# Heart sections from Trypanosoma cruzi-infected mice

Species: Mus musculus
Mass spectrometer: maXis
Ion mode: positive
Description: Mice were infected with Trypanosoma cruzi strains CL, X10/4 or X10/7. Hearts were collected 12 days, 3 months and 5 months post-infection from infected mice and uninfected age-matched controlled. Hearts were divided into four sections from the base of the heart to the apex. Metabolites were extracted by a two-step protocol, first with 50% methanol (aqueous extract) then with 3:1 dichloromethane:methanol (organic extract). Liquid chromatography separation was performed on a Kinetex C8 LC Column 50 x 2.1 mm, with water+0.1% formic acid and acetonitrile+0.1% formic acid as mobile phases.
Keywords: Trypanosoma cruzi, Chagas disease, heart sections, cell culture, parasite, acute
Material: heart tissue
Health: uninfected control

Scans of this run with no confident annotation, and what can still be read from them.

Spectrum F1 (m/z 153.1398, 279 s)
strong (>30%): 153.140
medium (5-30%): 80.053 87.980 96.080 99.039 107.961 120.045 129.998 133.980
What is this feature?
The ion is C9H17N2+. This scan alone may not settle the call.

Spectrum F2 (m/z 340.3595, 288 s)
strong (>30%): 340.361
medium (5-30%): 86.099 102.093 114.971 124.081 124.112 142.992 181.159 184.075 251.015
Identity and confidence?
Low-mass fragments fit 86.099 C5H12N+. No formula scored well. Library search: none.

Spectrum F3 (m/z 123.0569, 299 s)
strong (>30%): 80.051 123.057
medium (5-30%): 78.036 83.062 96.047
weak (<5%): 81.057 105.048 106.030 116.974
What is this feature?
[M+H]+ of C6H6N2O, probably Nicotinamide, NC(=O)c1cccnc1.
Peak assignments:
  123.057: C6H7N2O+ (precursor)
  106.030: C6H4NO+ (loss of NH3)
  96.047: C5H6NO+ (loss of HCN)
  80.051: C5H6N+ (loss of HNCO)
  78.036: C5H4N+ (loss of CH3NO)
Chance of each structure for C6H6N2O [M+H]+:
  Nicotinamide, NC(=O)c1cccnc1: 90%
  not listed: 10%

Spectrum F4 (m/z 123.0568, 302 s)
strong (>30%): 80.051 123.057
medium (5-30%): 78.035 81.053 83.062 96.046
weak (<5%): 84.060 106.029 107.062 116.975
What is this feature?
[M+H]+ of C6H6N2O, probably Nicotinamide, NC(=O)c1cccnc1.
Peak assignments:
  123.057: C6H7N2O+ (precursor)
  106.029: C6H4NO+ (loss of NH3)
  96.046: C5H6NO+ (loss of HCN)
  80.051: C5H6N+ (loss of HNCO)
  78.035: C5H4N+ (loss of CH3NO)
Chance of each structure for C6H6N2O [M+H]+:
  Nicotinamide, NC(=O)c1cccnc1: 89%
  not listed: 11%

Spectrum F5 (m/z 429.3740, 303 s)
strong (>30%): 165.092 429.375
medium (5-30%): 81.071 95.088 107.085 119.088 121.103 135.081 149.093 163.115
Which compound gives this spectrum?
Tentative composition C29H49O2+.
Peak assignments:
  429.375: C29H49O2+ (precursor)
  165.092: C10H13O2+
  163.115: C11H15O+
  135.081: C9H11O+
  121.103: C9H13+
  119.088: C9H11+
  107.085: C8H11+
  95.088: C7H11+
  81.071: C6H9+

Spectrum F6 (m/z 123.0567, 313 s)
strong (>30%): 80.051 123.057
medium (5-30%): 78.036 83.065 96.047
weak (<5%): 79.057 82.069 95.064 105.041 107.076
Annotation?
[M+H]+ of C6H6N2O, probably Nicotinamide, NC(=O)c1cccnc1. This scan alone may not settle the call.
Peak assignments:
  123.057: C6H7N2O+ (precursor)
  96.047: C5H6NO+ (loss of HCN)
  80.051: C5H6N+ (loss of HNCO)
  78.036: C5H4N+ (loss of CH3NO)
Chance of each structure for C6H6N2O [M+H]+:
  Nicotinamide, NC(=O)c1cccnc1: 88%
  not listed: 12%

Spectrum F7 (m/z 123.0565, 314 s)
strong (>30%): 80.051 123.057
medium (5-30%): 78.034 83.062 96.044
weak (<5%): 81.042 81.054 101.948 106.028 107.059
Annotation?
[M+H]+ of C6H6N2O, probably Nicotinamide, NC(=O)c1cccnc1.
Peak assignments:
  123.057: C6H7N2O+ (precursor)
  106.028: C6H4NO+ (loss of NH3)
  96.044: C5H6NO+ (loss of HCN)
  80.051: C5H6N+ (loss of HNCO)
  78.034: C5H4N+ (loss of CH3NO)
Chance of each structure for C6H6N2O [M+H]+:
  Nicotinamide, NC(=O)c1cccnc1: 88%
  not listed: 12%

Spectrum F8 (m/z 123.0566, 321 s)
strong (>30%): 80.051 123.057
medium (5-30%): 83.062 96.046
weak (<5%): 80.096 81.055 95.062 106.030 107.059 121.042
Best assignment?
[M+H]+ of C6H6N2O, probably Nicotinamide, NC(=O)c1cccnc1. Class: Pyridines and derivatives.
Peak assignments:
  123.057: C6H7N2O+ (precursor)
  106.030: C6H4NO+ (loss of NH3)
  96.046: C5H6NO+ (loss of HCN)
  80.051: C5H6N+ (loss of HNCO)
Chance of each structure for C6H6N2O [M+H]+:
  Nicotinamide, NC(=O)c1cccnc1: 87%
  not listed: 13%

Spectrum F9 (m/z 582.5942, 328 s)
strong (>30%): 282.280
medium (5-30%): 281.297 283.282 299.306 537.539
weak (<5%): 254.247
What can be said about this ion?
Likely N-[2-(hexadecanoylamino)ethyl]octadecanamide, CCCCCCCCCCCCCCCCCC(=O)NCCNC(=O)CCCCCCCCCCCCCCC or a close isomer (C36H72N2O2, [M+NH4]+).
Peak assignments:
  537.539: C34H69N2O2+ (loss of C2H7N)
  299.306: C18H39N2O+
  282.280: C18H36NO+
  281.297: C18H37N2+
Chance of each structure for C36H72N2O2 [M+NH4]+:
  N-[2-(hexadecanoylamino)ethyl]octadecanamide, CCCCCCCCCCCCCCCCCC(=O)NCCNC(=O)CCCCCCCCCCCCCCC: 71%
  not listed: 29%

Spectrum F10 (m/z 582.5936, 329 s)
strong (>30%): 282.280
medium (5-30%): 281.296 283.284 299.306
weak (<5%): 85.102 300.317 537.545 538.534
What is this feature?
Tentative composition C36H76N3O2+.
Peak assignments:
  299.306: C18H39N2O+
  282.280: C18H36NO+
  281.296: C18H37N2+
Chance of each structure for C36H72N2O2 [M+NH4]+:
  N-[2-(hexadecanoylamino)ethyl]octadecanamide, CCCCCCCCCCCCCCCCCC(=O)NCCNC(=O)CCCCCCCCCCCCCCC: 43%
  not listed: 57%

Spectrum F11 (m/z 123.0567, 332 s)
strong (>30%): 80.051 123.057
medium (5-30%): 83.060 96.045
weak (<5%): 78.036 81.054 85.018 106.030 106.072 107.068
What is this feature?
[M+H]+ of C6H6N2O, probably Nicotinamide, NC(=O)c1cccnc1.
Peak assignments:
  123.057: C6H7N2O+ (precursor)
  106.030: C6H4NO+ (loss of NH3)
  96.045: C5H6NO+ (loss of HCN)
  80.051: C5H6N+ (loss of HNCO)
  78.036: C5H4N+ (loss of CH3NO)
Chance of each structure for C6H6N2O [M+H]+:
  Nicotinamide, NC(=O)c1cccnc1: 89%
  not listed: 11%

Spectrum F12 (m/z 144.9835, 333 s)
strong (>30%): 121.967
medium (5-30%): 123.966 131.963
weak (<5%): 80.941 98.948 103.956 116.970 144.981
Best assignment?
Reads as inorganic or metal-containing ion.

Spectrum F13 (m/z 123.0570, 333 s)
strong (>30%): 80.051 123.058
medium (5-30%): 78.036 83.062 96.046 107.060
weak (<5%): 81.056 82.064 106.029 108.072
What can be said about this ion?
[M+H]+ of C6H6N2O, probably Nicotinamide, NC(=O)c1cccnc1.
Peak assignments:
  123.058: C6H7N2O+ (precursor)
  106.029: C6H4NO+ (loss of NH3)
  96.046: C5H6NO+ (loss of HCN)
  80.051: C5H6N+ (loss of HNCO)
  78.036: C5H4N+ (loss of CH3NO)
Chance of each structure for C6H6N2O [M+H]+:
  Nicotinamide, NC(=O)c1cccnc1: 87%
  not listed: 13%

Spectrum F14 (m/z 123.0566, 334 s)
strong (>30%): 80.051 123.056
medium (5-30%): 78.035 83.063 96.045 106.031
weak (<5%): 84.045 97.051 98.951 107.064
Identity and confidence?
[M+H]+ of C6H6N2O, probably Nicotinamide, NC(=O)c1cccnc1. Class: Pyridines and derivatives.
Peak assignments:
  123.056: C6H7N2O+ (precursor)
  106.031: C6H4NO+ (loss of NH3)
  96.045: C5H6NO+ (loss of HCN)
  84.045: C4H6NO+ (loss of C2HN)
  80.051: C5H6N+ (loss of HNCO)
  78.035: C5H4N+ (loss of CH3NO)
Chance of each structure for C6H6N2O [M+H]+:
  Nicotinamide, NC(=O)c1cccnc1: 88%
  not listed: 12%

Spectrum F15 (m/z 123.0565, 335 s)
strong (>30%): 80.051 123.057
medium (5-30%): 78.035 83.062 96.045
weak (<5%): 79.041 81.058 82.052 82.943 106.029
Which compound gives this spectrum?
[M+H]+ of C6H6N2O, probably Nicotinamide, NC(=O)c1cccnc1. Class: Pyridines and derivatives.
Peak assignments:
  123.057: C6H7N2O+ (precursor)
  106.029: C6H4NO+ (loss of NH3)
  96.045: C5H6NO+ (loss of HCN)
  80.051: C5H6N+ (loss of HNCO)
  78.035: C5H4N+ (loss of CH3NO)
Chance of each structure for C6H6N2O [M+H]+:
  Nicotinamide, NC(=O)c1cccnc1: 88%
  not listed: 12%

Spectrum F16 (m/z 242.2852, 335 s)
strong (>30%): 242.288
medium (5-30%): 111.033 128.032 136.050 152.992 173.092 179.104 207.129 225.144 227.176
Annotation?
Tentative composition C16H36N+.

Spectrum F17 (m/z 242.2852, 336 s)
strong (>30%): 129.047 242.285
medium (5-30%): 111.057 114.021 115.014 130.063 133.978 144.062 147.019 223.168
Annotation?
Tentative composition C16H36N+. This scan alone may not settle the call.

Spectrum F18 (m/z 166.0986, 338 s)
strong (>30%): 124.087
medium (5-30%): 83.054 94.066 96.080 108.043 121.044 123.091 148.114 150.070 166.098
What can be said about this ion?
Likely formula C8H11N3O ([M+H]+, ion C8H12N3O+). This scan alone may not settle the call.
Peak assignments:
  166.098: C8H12N3O+ (precursor)
  124.087: C6H10N3+ (loss of C2H2O)
  123.091: C7H11N2+ (loss of HNCO)
  94.066: C6H8N+ (loss of C2H4N2O)

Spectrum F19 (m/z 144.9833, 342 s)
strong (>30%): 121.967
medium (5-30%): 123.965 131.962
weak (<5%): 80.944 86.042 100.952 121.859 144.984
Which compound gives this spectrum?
Reads as inorganic or metal-containing ion.

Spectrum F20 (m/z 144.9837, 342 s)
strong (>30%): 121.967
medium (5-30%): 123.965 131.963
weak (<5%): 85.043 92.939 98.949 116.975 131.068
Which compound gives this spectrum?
Reads as inorganic or metal-containing ion.

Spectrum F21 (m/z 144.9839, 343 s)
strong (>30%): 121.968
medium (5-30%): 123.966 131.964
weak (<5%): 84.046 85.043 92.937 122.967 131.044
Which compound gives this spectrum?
Reads as inorganic or metal-containing ion.

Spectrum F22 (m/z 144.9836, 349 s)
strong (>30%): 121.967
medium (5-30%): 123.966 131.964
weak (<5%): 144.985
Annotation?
Tentative composition C5H2N2NaS+. This scan alone may not settle the call. Some main peaks are unassigned, so the spectrum may be mixed.

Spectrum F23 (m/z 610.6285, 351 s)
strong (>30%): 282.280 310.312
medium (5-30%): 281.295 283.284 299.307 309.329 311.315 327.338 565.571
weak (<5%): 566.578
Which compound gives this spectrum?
Neutral losses: C2H7N to 565.571. Ranked ion formulas (unconfirmed): C38H80N3O2+ (score 0.19, explains 73%). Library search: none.

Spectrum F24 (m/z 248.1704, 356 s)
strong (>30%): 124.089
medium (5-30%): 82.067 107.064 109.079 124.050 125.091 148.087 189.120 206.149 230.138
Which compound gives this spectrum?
The ion is C12H19N6+. What was isolated is the M+1 isotope of that ion.

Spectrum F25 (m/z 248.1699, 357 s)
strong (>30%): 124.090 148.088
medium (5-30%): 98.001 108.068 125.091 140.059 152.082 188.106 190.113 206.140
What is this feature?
The ion is C12H19N6+. What was isolated is the M+1 isotope of that ion.

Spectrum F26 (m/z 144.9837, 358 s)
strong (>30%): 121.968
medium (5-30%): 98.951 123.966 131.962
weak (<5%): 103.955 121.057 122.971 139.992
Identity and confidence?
Reads as inorganic or metal-containing ion.

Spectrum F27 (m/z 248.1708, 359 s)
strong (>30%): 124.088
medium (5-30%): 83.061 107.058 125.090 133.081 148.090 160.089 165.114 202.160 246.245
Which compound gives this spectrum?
Tentative composition C12H19N6+. What was isolated is the M+1 isotope of that ion.

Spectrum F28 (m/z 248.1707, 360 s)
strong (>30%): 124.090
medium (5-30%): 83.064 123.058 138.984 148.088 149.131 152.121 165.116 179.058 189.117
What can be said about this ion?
Tentative composition C12H19N6+. What was isolated is the M+1 isotope of that ion.

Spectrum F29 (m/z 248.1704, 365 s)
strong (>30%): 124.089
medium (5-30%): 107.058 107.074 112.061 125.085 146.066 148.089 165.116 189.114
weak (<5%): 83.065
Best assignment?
Likely formula C12H18N6 ([M+H]+, ion C12H19N6+). What was isolated is the M+1 isotope of that ion.

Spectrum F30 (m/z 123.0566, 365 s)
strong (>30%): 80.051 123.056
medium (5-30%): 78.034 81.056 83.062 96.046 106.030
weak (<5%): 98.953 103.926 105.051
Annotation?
[M+H]+ of C6H6N2O, probably Nicotinamide, NC(=O)c1cccnc1.
Peak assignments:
  123.056: C6H7N2O+ (precursor)
  106.030: C6H4NO+ (loss of NH3)
  96.046: C5H6NO+ (loss of HCN)
  80.051: C5H6N+ (loss of HNCO)
  78.034: C5H4N+ (loss of CH3NO)
Chance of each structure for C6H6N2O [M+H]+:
  Nicotinamide, NC(=O)c1cccnc1: 88%
  not listed: 12%

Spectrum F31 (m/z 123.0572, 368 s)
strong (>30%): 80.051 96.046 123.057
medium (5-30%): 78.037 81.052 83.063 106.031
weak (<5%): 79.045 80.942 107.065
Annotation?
Likely formula C6H6N2O ([M+H]+, ion C6H7N2O+). This scan alone may not settle the call.
Peak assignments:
  123.057: C6H7N2O+ (precursor)
  106.031: C6H4NO+ (loss of NH3)
  96.046: C5H6NO+ (loss of HCN)
  80.051: C5H6N+ (loss of HNCO)
Chance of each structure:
  Nicotinamide, NC(=O)c1cccnc1 as [M+H]+: 49%
  Isonicotinamide, NC(=O)c1ccncc1 as [M+H]+: 10%
  pyridin-1-ium-1-carboxamide, NC(=O)[n+]1ccccc1 as [M+H]+: 3%
  not listed: 38%

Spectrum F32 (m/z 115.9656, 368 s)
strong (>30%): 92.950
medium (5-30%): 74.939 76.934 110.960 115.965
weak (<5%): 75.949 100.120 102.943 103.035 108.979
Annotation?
Reads as inorganic or metal-containing ion.

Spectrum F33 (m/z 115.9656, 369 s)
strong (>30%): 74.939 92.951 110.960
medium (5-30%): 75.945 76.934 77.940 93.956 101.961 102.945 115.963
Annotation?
Reads as inorganic or metal-containing ion.

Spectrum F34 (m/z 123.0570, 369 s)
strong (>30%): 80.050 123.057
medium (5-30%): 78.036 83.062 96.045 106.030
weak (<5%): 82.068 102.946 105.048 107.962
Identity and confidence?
[M+H]+ of C6H6N2O, probably Nicotinamide, NC(=O)c1cccnc1.
Peak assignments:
  123.057: C6H7N2O+ (precursor)
  106.030: C6H4NO+ (loss of NH3)
  96.045: C5H6NO+ (loss of HCN)
  80.050: C5H6N+ (loss of HNCO)
  78.036: C5H4N+ (loss of CH3NO)
Chance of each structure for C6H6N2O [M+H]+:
  Nicotinamide, NC(=O)c1cccnc1: 87%
  not listed: 13%
